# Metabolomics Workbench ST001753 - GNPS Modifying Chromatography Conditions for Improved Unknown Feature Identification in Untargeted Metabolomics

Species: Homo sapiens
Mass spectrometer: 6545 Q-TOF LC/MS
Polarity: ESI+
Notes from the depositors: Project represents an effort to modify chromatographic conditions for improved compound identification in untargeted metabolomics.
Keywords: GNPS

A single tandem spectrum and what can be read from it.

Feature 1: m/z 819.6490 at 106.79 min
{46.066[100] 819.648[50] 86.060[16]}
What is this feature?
Fragments with one fitting formula: 86.060 C4H8NO+, 46.066 C2H8N+.
